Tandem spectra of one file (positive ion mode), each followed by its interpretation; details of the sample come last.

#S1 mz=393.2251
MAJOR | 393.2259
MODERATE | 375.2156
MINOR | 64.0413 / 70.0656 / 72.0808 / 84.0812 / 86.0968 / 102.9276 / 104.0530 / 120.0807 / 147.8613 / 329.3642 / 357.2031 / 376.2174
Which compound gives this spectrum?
Mass differences fit H2O to 375.2156. By mass alone: 120.0807 C8H10N+, 86.0968 C5H12N+, 70.0656 C4H8N+. Commonly read as 86.0968 (leucine or isoleucine immonium), 70.0656 (proline immonium), though other structures fit. It comes off at 233 s.

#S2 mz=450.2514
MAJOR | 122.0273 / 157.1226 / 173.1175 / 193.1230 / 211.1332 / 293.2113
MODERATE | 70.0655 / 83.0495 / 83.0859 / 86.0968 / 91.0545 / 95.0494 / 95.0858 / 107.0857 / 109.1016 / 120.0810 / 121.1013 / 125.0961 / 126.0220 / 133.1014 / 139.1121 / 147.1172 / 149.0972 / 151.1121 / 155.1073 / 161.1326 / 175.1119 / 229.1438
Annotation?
C21H40NO7S+; most likely C21H39NO7S as [M+H]+. No structure assigned. A better scan would help confirm this. Estimated probability 0.81. It comes off at 234 s.
Peak assignments: 70.0655 C4H8N+; 83.0495 C5H7O+; 83.0859 C6H11+; 86.0968 C5H12N+; 91.0545 C7H7+; 95.0494 C6H7O+; 95.0858 C7H11+; 107.0857 C8H11+; 109.1016 C8H13+; 120.0810 C8H10N+; 121.1013 C9H13+; 122.0273 C3H8NO2S+; 125.0961 C8H13O+; 126.0220 C2H8NO3S+; 133.1014 C10H13+; 139.1121 C9H15O+; 147.1172 C11H15+; 149.0972 C10H13O+; 151.1121 C10H15O+; 155.1073 C9H15O2+; 157.1226 C9H17O2+; 161.1326 C12H17+; 173.1175 C9H17O3+; 175.1119 C12H15O+; 193.1230 C12H17O2+; 211.1332 C12H19O3+; 229.1438 C12H21O4+; 293.2113 C18H29O3+

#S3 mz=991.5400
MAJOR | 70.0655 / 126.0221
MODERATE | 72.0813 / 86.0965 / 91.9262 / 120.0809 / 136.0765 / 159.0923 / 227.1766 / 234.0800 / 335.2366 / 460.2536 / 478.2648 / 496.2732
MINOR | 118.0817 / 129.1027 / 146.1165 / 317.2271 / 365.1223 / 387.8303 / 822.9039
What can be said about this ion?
Ion formula probably C52H83N2O12S2+. A better scan would help confirm this. Estimated probability 0.68. It comes off at 237 s.
Peak assignments: 70.0655 C4H8N+; 72.0813 C4H10N+; 86.0965 C5H12N+; 120.0809 C8H10N+; 126.0221 C2H8NO3S+; 136.0765 C8H10NO+; 159.0923 C10H11N2+; 227.1766 C12H23N2O2+; 234.0800 C9H16NO4S+; 496.2732 C26H42NO6S+

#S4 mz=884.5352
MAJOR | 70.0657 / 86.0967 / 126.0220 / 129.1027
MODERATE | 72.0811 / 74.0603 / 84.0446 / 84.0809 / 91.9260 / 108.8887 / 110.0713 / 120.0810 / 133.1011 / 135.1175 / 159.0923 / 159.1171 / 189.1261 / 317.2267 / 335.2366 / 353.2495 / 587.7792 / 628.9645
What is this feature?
Ion formula probably C42H82N3O12S2+. Another ion of the same compound would help confirm this. Estimated probability 0.54. It comes off at 237 s.
Peak assignments: 70.0657 C4H8N+; 72.0811 C4H10N+; 74.0603 C3H8NO+; 84.0446 C4H6NO+; 84.0809 C5H10N+; 86.0967 C5H12N+; 110.0713 C5H8N3+; 120.0810 C8H10N+; 126.0220 C2H8NO3S+; 133.1011 C10H13+; 135.1175 C10H15+; 159.0923 C10H11N2+; 159.1171 C12H15+; 353.2495 C19H35N3OS+•

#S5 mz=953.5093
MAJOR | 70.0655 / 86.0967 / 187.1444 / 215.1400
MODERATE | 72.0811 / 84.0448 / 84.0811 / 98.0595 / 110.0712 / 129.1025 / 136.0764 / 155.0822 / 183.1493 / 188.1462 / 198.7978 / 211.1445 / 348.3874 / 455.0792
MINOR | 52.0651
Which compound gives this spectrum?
Ion formula probably C44H70N10NaO12+. Another ion of the same compound would help confirm this. Estimated probability 0.85. It comes off at 232 s.
Peak assignments: 70.0655 C4H8N+; 72.0811 C4H10N+; 84.0448 C4H6NO+; 84.0811 C5H10N+; 86.0967 C5H12N+; 98.0595 C5H8NO+; 110.0712 C5H8N3+; 136.0764 C8H10NO+; 155.0822 C7H11N2O2+; 183.1493 C10H19N2O+; 187.1444 C9H19N2O2+; 211.1445 C11H19N2O2+

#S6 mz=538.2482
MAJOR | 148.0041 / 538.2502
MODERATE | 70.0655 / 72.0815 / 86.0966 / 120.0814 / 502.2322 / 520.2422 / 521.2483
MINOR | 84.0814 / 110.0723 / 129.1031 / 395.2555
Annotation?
By mass alone: 120.0814 C8H10N+, 86.0966 C5H12N+, 72.0815 C4H10N+, 70.0655 C4H8N+. Commonly read as 86.0966 (leucine or isoleucine immonium), though other structures fit. It comes off at 238 s.

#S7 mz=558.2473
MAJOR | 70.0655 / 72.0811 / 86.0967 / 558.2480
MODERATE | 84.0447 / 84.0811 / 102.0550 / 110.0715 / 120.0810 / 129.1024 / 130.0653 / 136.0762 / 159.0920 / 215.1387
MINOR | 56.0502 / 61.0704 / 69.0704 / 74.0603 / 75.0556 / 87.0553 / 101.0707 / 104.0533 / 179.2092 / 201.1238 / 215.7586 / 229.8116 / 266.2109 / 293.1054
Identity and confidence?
By mass alone: 159.0920 C10H11N2+, 136.0762 C8H10NO+, 130.0653 C9H8N+, 120.0810 C8H10N+, 110.0715 C5H8N3+, 102.0550 C4H8NO2+, 86.0967 C5H12N+, 84.0811 C5H10N+, 84.0447 C4H6NO+, 72.0811 C4H10N+, 70.0655 C4H8N+. Commonly read as 120.0810 (phenylalanine immonium), 110.0715 (histidine immonium), 86.0967 (leucine or isoleucine immonium), though other structures fit. It comes off at 232 s.

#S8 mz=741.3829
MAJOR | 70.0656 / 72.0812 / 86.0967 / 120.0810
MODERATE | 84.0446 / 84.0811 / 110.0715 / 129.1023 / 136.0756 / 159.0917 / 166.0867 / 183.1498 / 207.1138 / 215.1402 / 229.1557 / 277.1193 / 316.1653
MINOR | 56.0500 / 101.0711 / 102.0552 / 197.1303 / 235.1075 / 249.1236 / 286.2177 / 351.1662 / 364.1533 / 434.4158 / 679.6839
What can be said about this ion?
By mass alone: 166.0867 C9H12NO2+, 159.0917 C10H11N2+, 136.0756 C8H10NO+, 120.0810 C8H10N+, 110.0715 C5H8N3+, 86.0967 C5H12N+, 84.0811 C5H10N+, 84.0446 C4H6NO+, 72.0812 C4H10N+, 70.0656 C4H8N+. Commonly read as 120.0810 (phenylalanine immonium), 110.0715 (histidine immonium), 86.0967 (leucine or isoleucine immonium), though other structures fit. It comes off at 235 s.

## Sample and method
Species: Mus musculus
Mass spectrometer: Q Exactive
Sample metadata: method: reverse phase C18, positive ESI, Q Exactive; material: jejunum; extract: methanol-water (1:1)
Project: ABX 3D Mouse Plates 1-16
Keywords: 3DMouse
